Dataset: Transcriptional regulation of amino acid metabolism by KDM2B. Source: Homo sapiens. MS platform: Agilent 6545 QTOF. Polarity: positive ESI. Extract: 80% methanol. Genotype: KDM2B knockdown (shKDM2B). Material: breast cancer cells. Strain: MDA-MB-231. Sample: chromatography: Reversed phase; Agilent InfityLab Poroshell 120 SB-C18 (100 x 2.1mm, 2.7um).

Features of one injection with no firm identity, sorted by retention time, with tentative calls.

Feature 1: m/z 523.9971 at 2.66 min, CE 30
152.0569  100%
97.0290  10% [C5H5O2+]
Which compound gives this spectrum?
Likely Guanosine triphosphate, Nc1nc2c(ncn2C2OC(COP(=O)(O)OP(=O)(O)OP(=O)(O)O)C(O)C2O)c(=O)[nH]1 or a close isomer (C10H16N5O14P3, [M+H]+). Class: Purine nucleotides.
Chance of each structure for C10H16N5O14P3 [M+H]+: Guanosine triphosphate, Nc1nc2c(ncn2C2OC(COP(=O)(O)OP(=O)(O)OP(=O)(O)O)C(O)C2O)c(=O)[nH]1: 34%; 8-hydroxy-ATP, Nc1ncnc2c1nc(O)n2C1OC(COP(=O)(O)OP(=O)(O)OP(=O)(O)O)C(O)C1O: 7%; Nc1ncnc2c1N1OC1N2C1OC(COP(=O)(O)OP(=O)(O)OP(=O)(O)O)C(O)C1O: 6%; N=c1nc(O)c2ncn(C3OC(COP(=O)(O)OP(=O)(O)O)C(OP(=O)(O)O)C3O)c2[nH]1: 4%; other: 49%

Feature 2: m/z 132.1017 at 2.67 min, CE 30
132.1017  6% [C6H14NO2+ precursor]
88.0221  5%
86.0969  100% [C5H12N+ (CH2O2 lost)]
Annotation?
Ion C6H14NO2+, likely [M+H]+ of C6H13NO2; structure open. Class: Carboxylic acids and derivatives.
Chance of each structure for C6H13NO2 [M+H]+: Isoleucine, CCC(C)C(N)C(=O)O: 30%; Leucine, CC(C)CC(N)C(=O)O: 5%; other: 65%

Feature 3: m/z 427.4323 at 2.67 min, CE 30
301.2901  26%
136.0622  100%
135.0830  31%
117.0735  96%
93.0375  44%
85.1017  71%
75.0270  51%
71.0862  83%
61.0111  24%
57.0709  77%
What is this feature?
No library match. No formula scored well. Fragments with one fitting formula: 136.0622 C5H6N5+, 85.1017 C6H13+, 71.0862 C5H11+.

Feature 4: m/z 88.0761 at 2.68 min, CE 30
88.0762  100% [C4H10NO+ precursor]
72.9987  2%
70.0661  27% [C4H8N+ (H2O lost)]
Which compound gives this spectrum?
Composition C4H10NO+; not identified further.
Chance of each structure: Diethanolamine, OCCNCCO as [M+H-H2O]+: 28%; 1,2-dimethylaziridin-2-ol, CN1CC1(C)O as [M+H]+: 5%; 2-(1-Aziridinyl)ethanol, OCCN1CC1 as [M+H]+: 4%; other: 63%

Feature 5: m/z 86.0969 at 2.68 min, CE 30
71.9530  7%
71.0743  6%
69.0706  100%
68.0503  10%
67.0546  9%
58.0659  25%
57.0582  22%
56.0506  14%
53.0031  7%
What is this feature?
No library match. No formula scored well. Losses from the precursor: NH3 to 69.0706, C2H4 to 58.0659. Fragments with one fitting formula: 69.0706 C5H9+.

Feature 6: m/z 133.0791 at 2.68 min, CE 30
104.9643  11%
88.9688  6%
88.0221  16% [C3H6NS+ (C2H7N lost)]
87.1005  11%
86.0969  100% [C5H12N+ (HNS lost)]
56.9431  9%
What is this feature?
Ion C5H13N2S+, likely [M+H]+ of C5H12N2S; structure open. This scan alone may not settle the call.
Chance of each structure for C5H12N2S [M+H]+: 2-(dimethylamino)propanethioamide, CC(C(N)=S)N(C)C: 21%; 3-propan-2-yl-1,2,5-thiadiazolidine, CC(C)C1CNSN1: 6%; 2-(ethylamino)propanethioamide, CCNC(C)C(N)=S: 6%; 2-(propan-2-ylamino)ethanethioamide, CC(C)NCC(N)=S: 3%; other: 64%

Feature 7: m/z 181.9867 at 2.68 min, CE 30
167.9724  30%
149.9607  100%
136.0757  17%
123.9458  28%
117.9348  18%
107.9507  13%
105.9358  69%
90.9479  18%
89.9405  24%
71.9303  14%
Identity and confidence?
Reads as inorganic or metal-containing ion.

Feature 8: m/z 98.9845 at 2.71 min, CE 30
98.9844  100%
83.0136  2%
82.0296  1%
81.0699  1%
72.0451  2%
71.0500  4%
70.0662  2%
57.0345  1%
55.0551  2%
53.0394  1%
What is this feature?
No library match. No formula scored well.

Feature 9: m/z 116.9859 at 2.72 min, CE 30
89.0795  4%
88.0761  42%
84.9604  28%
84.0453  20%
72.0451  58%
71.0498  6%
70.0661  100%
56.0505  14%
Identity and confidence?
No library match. No formula scored well. Losses from the precursor: CH4O to 84.9604.

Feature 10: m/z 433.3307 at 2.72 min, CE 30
402.1332  6%
387.8192  6%
347.7614  6%
311.8363  6%
167.0329  7%
150.0271  6%
149.0230  83% [C8H5O3+]
85.1017  79% [C6H13+]
71.0862  100% [C5H11+]
57.0709  65% [C4H9+]
Annotation?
Ion C27H45O4+, likely [M+H]+ of C27H44O4; structure open. Class: Benzene and substituted derivatives.
Chance of each structure for C27H44O4 [M+H]+: CC(C)CCCCCCCOC(=O)c1ccccc1C(=O)OCCCCCCC(C)C: 14%; 2-O-decyl 1-O-nonyl benzene-1,2-dicarboxylate, CCCCCCCCCCOC(=O)c1ccccc1C(=O)OCCCCCCCCC: 9%; other: 77%

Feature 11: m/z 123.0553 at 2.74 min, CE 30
123.0556  100% [C6H7N2O+ precursor]
112.0398  1%
106.0290  1% [C6H4NO+ (NH3 lost)]
96.0449  4% [C5H6NO+ (HCN lost)]
95.0494  3%
90.9036  1%
81.0706  1%
80.0502  10% [C5H6N+ (HNCO lost)]
79.0549  1%
Which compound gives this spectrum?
Tentatively Nicotinamide, NC(=O)c1cccnc1 or a related isomer (C6H6N2O, [M+H]+). Class: Pyridines and derivatives.
Chance of each structure for C6H6N2O [M+H]+: Nicotinamide, NC(=O)c1cccnc1: 41%; other: 59%

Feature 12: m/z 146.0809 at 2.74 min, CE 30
146.0806  80% [C6H12NO3+ precursor]
128.0706  57% [C6H10NO2+ (H2O lost)]
121.0428  35%
110.0609  47% [C6H8NO+ (2 H2O lost)]
99.0452  35% [C5H7O2+ (CH5NO lost)]
84.9604  34%
83.0502  44% [C5H7O+ (CH5NO2 lost)]
81.0340  51% [C5H5O+ (CH7NO2 lost)]
72.0817  45% [C4H10N+ (C2H2O3 lost)]
69.9800  100%
Best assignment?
Ion C6H12NO3+, likely [M+H]+ of C6H11NO3; structure open.
Chance of each structure for C6H11NO3 [M+H]+: 2-(aminomethyl)-3,4-dihydro-2H-pyran-3,4-diol, NCC1OC=CC(O)C1O: 13%; 6-aminocyclohex-4-ene-1,2,3-triol, NC1C=CC(O)C(O)C1O: 8%; OCC1CNC(O)C=C1O (in silico): 3%; other: 76%

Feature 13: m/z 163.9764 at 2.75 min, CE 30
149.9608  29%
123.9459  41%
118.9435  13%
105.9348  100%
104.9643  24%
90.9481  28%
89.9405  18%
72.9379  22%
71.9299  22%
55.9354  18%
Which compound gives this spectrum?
Reads as inorganic or metal-containing ion.

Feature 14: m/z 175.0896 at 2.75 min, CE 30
175.0893  14% [C7H15N2OS+ precursor]
130.0324  97% [C5H8NOS+ (C2H7N lost)]
114.9571  5%
88.0221  100% [C3H6NS+ (C4H9NO lost)]
Which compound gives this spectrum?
Ion C7H15N2OS+, likely [M+H]+ of C7H14N2OS; structure open.
Chance of each structure for C7H14N2OS [M+H]+: N,N-dimethylmorpholine-4-carbothioamide, CN(C)C(=S)N1CCOCC1: 37%; other: 63%

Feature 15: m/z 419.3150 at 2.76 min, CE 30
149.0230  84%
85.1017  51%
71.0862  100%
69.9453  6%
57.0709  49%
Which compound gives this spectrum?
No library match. No formula scored well. Fragments with one fitting formula: 85.1017 C6H13+, 71.0862 C5H11+.
